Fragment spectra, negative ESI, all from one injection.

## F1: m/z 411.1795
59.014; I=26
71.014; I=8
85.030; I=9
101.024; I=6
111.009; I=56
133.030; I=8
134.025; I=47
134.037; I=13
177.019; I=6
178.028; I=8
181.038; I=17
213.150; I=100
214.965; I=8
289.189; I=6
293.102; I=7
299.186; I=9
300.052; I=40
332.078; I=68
Low-mass fragments fit 111.009 C5H3O3-, 85.030 C4H5O2-, 71.014 C3H3O2-, 59.014 C2H3O2-. Collision energy 27.5.

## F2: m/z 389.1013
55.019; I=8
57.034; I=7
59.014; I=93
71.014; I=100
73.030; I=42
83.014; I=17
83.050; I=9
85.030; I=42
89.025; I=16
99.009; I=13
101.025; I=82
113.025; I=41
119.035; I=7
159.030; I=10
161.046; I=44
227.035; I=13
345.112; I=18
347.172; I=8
Mass differences fit CO2 to 345.112. Low-mass fragments fit 113.025 C5H5O3-, 101.025 C4H5O3-, 99.009 C4H3O3-, 89.025 C3H5O3-, 85.030 C4H5O2-, 83.050 C5H7O-, 83.014 C4H3O2-, 73.030 C3H5O2-, 71.014 C3H3O2-, 59.014 C2H3O2-, 57.034 C3H5O-, 55.019 C3H3O-. Often a marker: 113.025 (hexuronic acid or hexose fragment), 89.025 (lactate); isomers are possible. Ranked ion formulas (unconfirmed): C16H22O9P- (97% of fragment height); C23H17O6- (93% of fragment height); C15H21N2O8S- (97% of fragment height). Collision energy 27.5.

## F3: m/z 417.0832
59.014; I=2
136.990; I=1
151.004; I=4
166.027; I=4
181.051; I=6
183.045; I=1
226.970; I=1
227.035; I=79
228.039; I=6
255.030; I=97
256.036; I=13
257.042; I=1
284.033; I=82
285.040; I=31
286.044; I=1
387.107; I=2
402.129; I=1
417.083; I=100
[M-H]- of C20H18O10; probably Juglanin, O=c1c(OC2OC(CO)C(O)C2O)c(-c2ccc(O)cc2)oc2cc(O)cc(O)c12 or a near isomer. Likely class: Flavonoids. (p = 0.85). Collision energy 27.5.
Peak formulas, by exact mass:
- 181.051 = C9H9O4-
- 227.035 = C13H7O4-
- 284.033 = C15H8O6-•
- 285.040 = C15H9O6-
- 417.083 = C20H17O10- precursor
Candidates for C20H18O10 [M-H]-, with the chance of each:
- Juglanin, O=c1c(OC2OC(CO)C(O)C2O)c(-c2ccc(O)cc2)oc2cc(O)cc(O)c12: 20%
- Kaempferol-3-O-arabinoside, O=c1c(OC2OCC(O)C(O)C2O)c(-c2ccc(O)cc2)oc2cc(O)cc(O)c12: 14%
- none of these: 66%

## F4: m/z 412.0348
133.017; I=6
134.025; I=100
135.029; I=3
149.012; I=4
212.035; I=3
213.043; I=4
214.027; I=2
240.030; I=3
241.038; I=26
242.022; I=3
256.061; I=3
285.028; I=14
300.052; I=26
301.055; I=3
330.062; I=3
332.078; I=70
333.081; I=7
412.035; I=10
Mass differences fit SO3 to 332.078. Ranked ion formulas (unconfirmed): C16H14NO10S- (90% of fragment height). Collision energy 27.5.

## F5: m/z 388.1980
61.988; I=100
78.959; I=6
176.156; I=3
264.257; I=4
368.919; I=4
Best ion formula, uncertain: C18H30NO8-. (p = 0.51). Collision energy 27.5.

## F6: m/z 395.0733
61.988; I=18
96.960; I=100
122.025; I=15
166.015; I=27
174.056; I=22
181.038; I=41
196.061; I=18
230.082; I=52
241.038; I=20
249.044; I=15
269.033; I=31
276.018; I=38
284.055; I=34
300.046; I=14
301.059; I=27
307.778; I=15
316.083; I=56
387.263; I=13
Ranked ion formulas (unconfirmed): C17H19N2O5S2- (86% of fragment height). Collision energy 27.5.

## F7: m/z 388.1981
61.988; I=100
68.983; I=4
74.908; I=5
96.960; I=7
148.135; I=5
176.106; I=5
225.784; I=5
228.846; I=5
Ranked ion formulas (unconfirmed): C18H30NO8- (56% of fragment height). Collision energy 27.5.

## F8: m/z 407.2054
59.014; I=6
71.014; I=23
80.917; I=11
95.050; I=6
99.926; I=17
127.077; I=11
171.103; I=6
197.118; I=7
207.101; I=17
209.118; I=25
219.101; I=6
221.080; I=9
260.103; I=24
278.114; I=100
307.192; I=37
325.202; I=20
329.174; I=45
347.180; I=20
Low-mass fragments fit 171.103 C9H15O3-, 127.077 C7H11O2-, 95.050 C6H7O-, 71.014 C3H3O2-, 59.014 C2H3O2-. Collision energy 27.5.

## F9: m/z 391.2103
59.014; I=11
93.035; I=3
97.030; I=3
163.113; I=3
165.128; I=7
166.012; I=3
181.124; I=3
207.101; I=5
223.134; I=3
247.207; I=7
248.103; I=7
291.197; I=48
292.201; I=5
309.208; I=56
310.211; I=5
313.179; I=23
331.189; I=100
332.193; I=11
Mass differences fit C2H4O2 to 331.189. Low-mass fragments fit 59.014 C2H3O2-. Collision energy 27.5.

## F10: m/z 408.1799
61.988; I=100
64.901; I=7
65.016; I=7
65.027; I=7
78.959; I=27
Ranked ion formulas (unconfirmed): C17H31NO8P- (89% of fragment height). Collision energy 27.5.

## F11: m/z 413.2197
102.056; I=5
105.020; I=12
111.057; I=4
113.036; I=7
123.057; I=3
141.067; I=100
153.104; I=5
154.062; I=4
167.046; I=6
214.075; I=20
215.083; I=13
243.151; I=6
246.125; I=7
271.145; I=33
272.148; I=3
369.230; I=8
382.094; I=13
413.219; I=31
Best ion formula, uncertain: C22H29N4O4-. (p = 0.86). Collision energy 27.5.
Peak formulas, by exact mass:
- 102.056 = C4H8NO2-
- 105.020 = C3H5O4-
- 113.036 = C4H5N2O2-
- 141.067 = C6H9N2O2-
- 153.104 = C8H13N2O-
- 167.046 = C7H7N2O3-
- 214.075 = C12H10N2O2-•
- 215.083 = C12H11N2O2-
- 243.151 = C15H19N2O-
- 246.125 = C13H16N3O2-
- 271.145 = C16H19N2O2-
- 369.230 = C21H29N4O2-
- 413.219 = C22H29N4O4- precursor

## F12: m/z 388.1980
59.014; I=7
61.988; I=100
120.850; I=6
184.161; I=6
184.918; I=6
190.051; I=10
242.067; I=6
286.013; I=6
Best ion formula, uncertain: C18H30NO8-. (p = 0.58). Collision energy 27.5.
Peak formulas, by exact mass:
- 59.014 = C2H3O2-
- 190.051 = C10H8NO3-
- 242.067 = C10H12NO6-

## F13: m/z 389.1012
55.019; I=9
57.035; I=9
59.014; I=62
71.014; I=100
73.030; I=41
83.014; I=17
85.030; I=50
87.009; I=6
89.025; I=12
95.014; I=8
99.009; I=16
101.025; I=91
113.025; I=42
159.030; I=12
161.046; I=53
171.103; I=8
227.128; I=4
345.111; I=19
Mass differences fit CO2 to 345.111. Ranked ion formulas (unconfirmed): C16H22O9P- (100% of fragment height). The first would be C16H23O9P as [M-H]-. If C16H22O9P-: main product ions: 345.111 C15H22O7P-, 227.128 C12H19O4-, 171.103 C9H15O3-, 161.046 C6H9O5-, 159.030 C6H7O5-, 113.025 C5H5O3-, 101.025 C4H5O3-, 99.009 C4H3O3-, 95.014 C5H3O2-, 89.025 C3H5O3-, 87.009 C3H3O3-, 85.030 C4H5O2-, 83.014 C4H3O2-, 73.030 C3H5O2-, 71.014 C3H3O2-, 59.014 C2H3O2-, 57.035 C3H5O-, 55.019 C3H3O-. Collision energy 27.5.

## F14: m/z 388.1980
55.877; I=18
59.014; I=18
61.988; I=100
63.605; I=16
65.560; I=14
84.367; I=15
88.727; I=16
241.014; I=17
Best ion formula, uncertain: C18H30NO8-. (p = 0.87). Collision energy 27.5.
Peak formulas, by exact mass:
- 59.014 = C2H3O2-

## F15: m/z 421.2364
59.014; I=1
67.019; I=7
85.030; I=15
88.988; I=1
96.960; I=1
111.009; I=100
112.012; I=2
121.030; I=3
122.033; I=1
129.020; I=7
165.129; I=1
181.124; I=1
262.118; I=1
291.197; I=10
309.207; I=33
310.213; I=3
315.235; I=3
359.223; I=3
Low-mass fragments fit 111.009 C5H3O3-, 85.030 C4H5O2-, 67.019 C4H3O-. Collision energy 27.5.

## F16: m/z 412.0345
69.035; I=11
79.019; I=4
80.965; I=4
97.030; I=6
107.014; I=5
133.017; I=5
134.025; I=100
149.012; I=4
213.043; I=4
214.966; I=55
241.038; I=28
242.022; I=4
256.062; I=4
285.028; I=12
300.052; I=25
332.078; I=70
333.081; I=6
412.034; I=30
Mass differences fit SO3 to 332.078. Ranked ion formulas (unconfirmed): C16H14NO10S- (94% of fragment height). The first would be C16H15NO10S as [M-H]-. If C16H14NO10S-: fragment formulas: 332.078 C16H14NO7-, 300.052 C15H10NO6-, 256.062 C14H10NO4-, 134.025 C7H4NO2-, 97.030 C5H5O2-, 79.019 C5H3O-, 69.035 C4H5O-. Collision energy 27.5.

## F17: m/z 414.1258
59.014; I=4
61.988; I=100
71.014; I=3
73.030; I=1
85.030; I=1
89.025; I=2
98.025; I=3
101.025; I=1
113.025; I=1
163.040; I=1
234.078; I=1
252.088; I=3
Ranked ion formulas (unconfirmed): C14H24NO13- (100% of fragment height); C15H28NO8S2- (100% of fragment height). Collision energy 27.5.

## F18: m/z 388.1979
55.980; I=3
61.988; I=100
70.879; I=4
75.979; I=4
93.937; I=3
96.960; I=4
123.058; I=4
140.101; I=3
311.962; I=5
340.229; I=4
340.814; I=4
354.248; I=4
Ranked ion formulas (unconfirmed): C18H30NO8- (32% of fragment height). Collision energy 27.5.

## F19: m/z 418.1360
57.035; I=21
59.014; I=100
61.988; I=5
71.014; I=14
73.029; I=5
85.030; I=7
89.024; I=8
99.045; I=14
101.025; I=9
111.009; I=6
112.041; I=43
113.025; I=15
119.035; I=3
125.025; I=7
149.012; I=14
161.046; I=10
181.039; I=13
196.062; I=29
Ranked ion formulas (unconfirmed): C17H24NO11- (100% of fragment height). If C17H24NO11-: peaks explained: 196.062 C9H10NO4-, 161.046 C6H9O5-, 125.025 C6H5O3-, 113.025 C5H5O3-, 112.041 C5H6NO2-, 111.009 C5H3O3-, 101.025 C4H5O3-, 99.045 C5H7O2-, 89.024 C3H5O3-, 85.030 C4H5O2-, 73.029 C3H5O2-, 71.014 C3H3O2-, 59.014 C2H3O2-, 57.035 C3H5O-. Collision energy 27.5.

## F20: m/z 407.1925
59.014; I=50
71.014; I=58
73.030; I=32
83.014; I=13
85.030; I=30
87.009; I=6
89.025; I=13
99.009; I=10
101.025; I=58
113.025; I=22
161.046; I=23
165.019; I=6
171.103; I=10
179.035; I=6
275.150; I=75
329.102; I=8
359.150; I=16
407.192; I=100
[M-H]- of C18H32O10; a weak lead is OCC1(O)COC(OCC2OC(OCC3CCCCC3)C(O)C(O)C2O)C1O or something close to it. (p = 0.50). Collision energy 27.5.
Peak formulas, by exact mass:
- 59.014 = C2H3O2-
- 71.014 = C3H3O2-
- 73.030 = C3H5O2-
- 83.014 = C4H3O2-
- 85.030 = C4H5O2-
- 87.009 = C3H3O3-
- 89.025 = C3H5O3-
- 99.009 = C4H3O3-
- 101.025 = C4H5O3-
- 113.025 = C5H5O3-
- 161.046 = C6H9O5-
- 165.019 = C8H5O4-
- 171.103 = C9H15O3-
- 179.035 = C9H7O4-
- 275.150 = C13H23O6-
- 407.192 = C18H31O10- precursor
Candidates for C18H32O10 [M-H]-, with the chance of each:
- OCC1(O)COC(OCC2OC(OCC3CCCCC3)C(O)C(O)C2O)C1O: 32%
- none of these: 68%

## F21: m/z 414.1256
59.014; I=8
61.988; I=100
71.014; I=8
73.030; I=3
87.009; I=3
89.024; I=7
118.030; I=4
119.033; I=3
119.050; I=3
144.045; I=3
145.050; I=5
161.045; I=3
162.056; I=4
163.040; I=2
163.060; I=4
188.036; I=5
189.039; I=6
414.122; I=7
Low-mass fragments fit 89.024 C3H5O3-, 71.014 C3H3O2-, 59.014 C2H3O2-. Collision energy 27.5.

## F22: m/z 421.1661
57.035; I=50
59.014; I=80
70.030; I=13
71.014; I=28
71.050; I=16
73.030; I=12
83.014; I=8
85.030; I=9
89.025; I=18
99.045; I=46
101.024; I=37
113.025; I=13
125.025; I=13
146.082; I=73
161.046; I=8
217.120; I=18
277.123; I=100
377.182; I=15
Low-mass fragments fit 146.082 C6H12NO3-, 125.025 C6H5O3-, 113.025 C5H5O3-, 101.024 C4H5O3-, 99.045 C5H7O2-, 89.025 C3H5O3-, 85.030 C4H5O2-, 83.014 C4H3O2-, 73.030 C3H5O2-, 71.050 C4H7O-, 71.014 C3H3O2-, 70.030 C3H4NO-, 59.014 C2H3O2-, 57.035 C3H5O-. Often a marker: 89.025 (lactate); isomers are possible. Collision energy 27.5.

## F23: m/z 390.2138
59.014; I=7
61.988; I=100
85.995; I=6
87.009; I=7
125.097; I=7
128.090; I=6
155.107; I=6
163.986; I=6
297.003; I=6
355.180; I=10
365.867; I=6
Low-mass fragments fit 87.009 C3H3O3-, 59.014 C2H3O2-. Collision energy 27.5.

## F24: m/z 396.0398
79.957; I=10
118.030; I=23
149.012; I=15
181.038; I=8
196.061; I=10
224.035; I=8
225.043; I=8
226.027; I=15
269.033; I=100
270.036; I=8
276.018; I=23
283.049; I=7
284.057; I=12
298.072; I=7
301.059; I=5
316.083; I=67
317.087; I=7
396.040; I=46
Best ion formula, uncertain: C16H14NO9S-. (p = 0.60). Collision energy 27.5.
Peak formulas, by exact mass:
- 118.030 = C7H4NO-
- 196.061 = C9H10NO4-
- 276.018 = C9H10NO7S-
- 284.057 = C15H10NO5-
- 298.072 = C16H12NO5-
- 316.083 = C16H14NO6-
- 396.040 = C16H14NO9S- precursor

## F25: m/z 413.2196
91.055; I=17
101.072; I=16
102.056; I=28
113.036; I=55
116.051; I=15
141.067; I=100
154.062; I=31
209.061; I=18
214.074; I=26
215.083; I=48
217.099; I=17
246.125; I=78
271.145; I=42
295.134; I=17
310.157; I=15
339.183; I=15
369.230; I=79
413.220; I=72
Best ion formula, uncertain: C22H29N4O4-. (p = 0.86). Collision energy 27.5.
Peak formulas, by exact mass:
- 91.055 = C7H7-
- 101.072 = C4H9N2O-
- 102.056 = C4H8NO2-
- 113.036 = C4H5N2O2-
- 116.051 = C8H6N-
- 141.067 = C6H9N2O2-
- 154.062 = C6H8N3O2-
- 209.061 = C14H9O2-
- 214.074 = C12H10N2O2-•
- 215.083 = C12H11N2O2-
- 217.099 = C12H13N2O2-
- 246.125 = C13H16N3O2-
- 271.145 = C16H19N2O2-
- 295.134 = C19H19O3-
- 310.157 = C18H20N3O2-
- 339.183 = C19H23N4O2-
- 369.230 = C21H29N4O2-
- 413.220 = C22H29N4O4- precursor

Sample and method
Study organism: Aconitum carmichaelii
Acquired on: Q Exactive
Title: Reference metabolome of Aconitum carmichaelii, several tissues, redundant spectra removed
